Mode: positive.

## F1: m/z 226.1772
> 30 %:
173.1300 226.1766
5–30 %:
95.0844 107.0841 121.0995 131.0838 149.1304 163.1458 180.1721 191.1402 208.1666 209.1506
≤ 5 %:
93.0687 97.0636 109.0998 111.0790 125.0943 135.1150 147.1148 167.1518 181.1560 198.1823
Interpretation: Mass differences fit NH3 to 209.1506, H2O to 208.1666, H2O + NH3 to 191.1402, CH2O2 to 180.1721. Formula: undetermined. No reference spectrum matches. Retention time: 1608 s.

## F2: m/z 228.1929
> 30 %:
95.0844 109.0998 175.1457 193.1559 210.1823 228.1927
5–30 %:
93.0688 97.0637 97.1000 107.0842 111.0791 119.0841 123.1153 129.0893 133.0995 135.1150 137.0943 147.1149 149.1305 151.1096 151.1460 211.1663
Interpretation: Mass differences fit NH3 to 211.1663, H2O to 210.1823, H2O + NH3 to 193.1559. Formula: undetermined. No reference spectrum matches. Retention time: 1700 s.

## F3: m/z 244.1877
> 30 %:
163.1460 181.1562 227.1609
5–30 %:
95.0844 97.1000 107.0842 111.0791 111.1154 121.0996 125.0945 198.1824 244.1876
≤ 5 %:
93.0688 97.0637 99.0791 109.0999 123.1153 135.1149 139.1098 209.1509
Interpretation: Mass differences fit NH3 to 227.1609, CH2O2 to 198.1824. Formula: undetermined. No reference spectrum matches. Retention time: 1702 s.

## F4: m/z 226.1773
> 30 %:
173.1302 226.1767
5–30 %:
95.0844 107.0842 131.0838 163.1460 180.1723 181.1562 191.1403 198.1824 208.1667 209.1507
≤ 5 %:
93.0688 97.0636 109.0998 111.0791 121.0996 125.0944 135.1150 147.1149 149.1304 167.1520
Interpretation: Mass differences fit NH3 to 209.1507, H2O to 208.1667, H2O + NH3 to 191.1403, CH2O2 to 180.1723. Tentative formulas, best first: C11H25NNaO2+ (73% of fragment height). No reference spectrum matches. Retention time: 1706 s.

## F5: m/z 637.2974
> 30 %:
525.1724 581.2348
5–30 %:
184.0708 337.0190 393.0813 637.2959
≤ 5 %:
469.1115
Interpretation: Mass differences fit C4H8 to 581.2348. Tentative formulas, best first: C34H46NaO10+ (93% of fragment height). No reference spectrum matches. Retention time: 1757 s.

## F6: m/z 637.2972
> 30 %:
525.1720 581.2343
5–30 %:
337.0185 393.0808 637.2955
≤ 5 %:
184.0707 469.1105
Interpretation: Mass differences fit C4H8 to 581.2343. Tentative formulas, best first: C34H46NaO10+ (93% of fragment height). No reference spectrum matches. Retention time: 1820 s.

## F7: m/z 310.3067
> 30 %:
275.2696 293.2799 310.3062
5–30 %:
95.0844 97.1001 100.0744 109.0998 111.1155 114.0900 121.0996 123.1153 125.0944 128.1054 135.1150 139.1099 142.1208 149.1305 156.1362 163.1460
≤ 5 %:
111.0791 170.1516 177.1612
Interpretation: Mass differences fit NH3 to 293.2799, H2O + NH3 to 275.2696. Formula: undetermined. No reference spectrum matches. Retention time: 1834 s.

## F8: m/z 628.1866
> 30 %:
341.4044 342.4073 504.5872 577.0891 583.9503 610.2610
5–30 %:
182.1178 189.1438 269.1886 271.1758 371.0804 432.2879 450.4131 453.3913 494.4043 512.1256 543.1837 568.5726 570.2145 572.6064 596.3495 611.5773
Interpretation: Tentative composition C27H34NO16+. Some main peaks are unassigned, so the spectrum may be mixed. Retention time: 1862 s.

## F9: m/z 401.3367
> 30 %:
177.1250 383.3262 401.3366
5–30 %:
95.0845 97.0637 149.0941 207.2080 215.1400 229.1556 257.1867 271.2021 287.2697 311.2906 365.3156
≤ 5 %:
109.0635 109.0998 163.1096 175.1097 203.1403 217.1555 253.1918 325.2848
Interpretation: Tentative composition C22H45N2O4+. A better scan would help confirm this. Retention time: 1882 s.
Assigned peaks: 215.1400 C10H19N2O3+ (loss of C12H26O) | 217.1555 C10H21N2O3+ (loss of C12H24O) | 229.1556 C11H21N2O3+ (loss of C11H24O) | 257.1867 C13H25N2O3+ (loss of C9H20O) | 271.2021 C14H27N2O3+ (loss of C8H18O) | 287.2697 C16H35N2O2+ (loss of C6H10O2) | 325.2848 C19H37N2O2+ (loss of C3H8O2) | 365.3156 C22H41N2O2+ (loss of 2 H2O) | 383.3262 C22H43N2O3+ (loss of H2O) | 401.3366 C22H45N2O4+ precursor

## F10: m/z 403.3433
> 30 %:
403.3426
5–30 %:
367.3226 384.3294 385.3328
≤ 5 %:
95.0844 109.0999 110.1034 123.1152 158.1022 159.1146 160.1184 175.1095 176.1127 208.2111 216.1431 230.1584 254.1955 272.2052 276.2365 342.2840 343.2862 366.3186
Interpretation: Mass differences fit H2O to 385.3328, 2 H2O to 367.3226. Formula: undetermined. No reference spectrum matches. Retention time: 1905 s.

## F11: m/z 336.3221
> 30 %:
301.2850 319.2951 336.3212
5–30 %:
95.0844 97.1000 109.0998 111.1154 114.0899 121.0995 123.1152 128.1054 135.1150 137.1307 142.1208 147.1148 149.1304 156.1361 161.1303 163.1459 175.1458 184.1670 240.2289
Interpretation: Mass differences fit NH3 to 319.2951, H2O + NH3 to 301.2850. Formula: undetermined. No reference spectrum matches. Retention time: 1943 s.

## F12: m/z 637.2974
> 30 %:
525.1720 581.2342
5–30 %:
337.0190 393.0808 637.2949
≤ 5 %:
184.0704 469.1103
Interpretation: Mass differences fit C4H8 to 581.2342. Tentative formulas, best first: C34H46NaO10+ (100% of fragment height). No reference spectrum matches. Retention time: 1967 s.

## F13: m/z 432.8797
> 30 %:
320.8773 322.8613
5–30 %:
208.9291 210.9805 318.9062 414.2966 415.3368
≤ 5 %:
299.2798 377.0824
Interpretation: Likely inorganic or metal-containing ion. A better scan would help confirm this. Retention time: 2020 s.

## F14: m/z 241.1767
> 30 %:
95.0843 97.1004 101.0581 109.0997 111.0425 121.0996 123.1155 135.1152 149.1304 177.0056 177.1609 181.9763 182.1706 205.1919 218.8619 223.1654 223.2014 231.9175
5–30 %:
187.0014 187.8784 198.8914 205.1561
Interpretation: Mass differences fit H2O to 223.1654, 2 H2O to 205.1561, CH2O2 + H2O to 177.1609. Formula: undetermined. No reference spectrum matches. Retention time: 2049 s.

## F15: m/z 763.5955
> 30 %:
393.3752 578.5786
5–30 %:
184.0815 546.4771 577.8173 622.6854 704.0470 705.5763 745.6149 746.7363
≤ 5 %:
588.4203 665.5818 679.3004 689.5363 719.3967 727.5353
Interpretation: Tentative composition C41H84N2O8P+. Retention time: 2052 s.

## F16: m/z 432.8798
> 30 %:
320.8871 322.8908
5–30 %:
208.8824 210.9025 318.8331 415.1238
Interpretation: Likely inorganic or metal-containing ion. A better scan would help confirm this. Retention time: 2084 s.

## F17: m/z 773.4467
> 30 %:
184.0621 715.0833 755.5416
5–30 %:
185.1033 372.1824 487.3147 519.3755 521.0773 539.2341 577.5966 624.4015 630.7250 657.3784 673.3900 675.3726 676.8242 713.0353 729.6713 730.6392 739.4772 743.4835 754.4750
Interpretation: Tentative composition C41H66NaO12+. A better scan would help confirm this. Some main peaks are unassigned, so the spectrum may be mixed. Retention time: 2136 s.

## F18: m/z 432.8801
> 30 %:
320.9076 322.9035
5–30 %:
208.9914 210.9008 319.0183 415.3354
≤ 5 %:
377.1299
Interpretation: Likely inorganic or metal-containing ion. Retention time: 2152 s.

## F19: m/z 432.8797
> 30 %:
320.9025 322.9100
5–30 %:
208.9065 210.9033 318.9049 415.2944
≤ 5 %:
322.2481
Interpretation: Likely inorganic or metal-containing ion. Retention time: 2228 s.

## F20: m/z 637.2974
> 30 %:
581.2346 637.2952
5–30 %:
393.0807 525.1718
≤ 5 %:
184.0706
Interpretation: Mass differences fit C4H8 to 581.2346. Tentative formulas, best first: C34H46NaO10+ (100% of fragment height). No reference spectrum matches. Retention time: 2245 s.

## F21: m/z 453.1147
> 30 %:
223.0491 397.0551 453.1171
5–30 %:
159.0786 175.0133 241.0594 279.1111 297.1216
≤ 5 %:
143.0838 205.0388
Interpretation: Tentative composition C22H22NaO9+. A better scan would help confirm this. Some main peaks are unassigned, so the spectrum may be mixed. Retention time: 2276 s.

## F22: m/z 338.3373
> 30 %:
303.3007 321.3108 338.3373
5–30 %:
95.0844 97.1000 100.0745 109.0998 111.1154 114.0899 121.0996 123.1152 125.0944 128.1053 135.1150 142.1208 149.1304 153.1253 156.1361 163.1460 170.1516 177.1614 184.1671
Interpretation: Mass differences fit NH3 to 321.3108, H2O + NH3 to 303.3007. Formula: undetermined. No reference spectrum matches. Retention time: 2287 s.

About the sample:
Source: Homo sapiens
Mass spectrometer: LTQ Orbitrap Velos
This injection: time: 7 h; treatment: pandemic H1N1 influenza virus (Cal04); extract: MPLEx chloroform/methanol, organic phase (lipids); method: lipidomics LC-MS/MS, positive mode, C18 column, LTQ Orbitrap Velos; strain: Calu-3; material: cultured lung cells, lipid extract
Title: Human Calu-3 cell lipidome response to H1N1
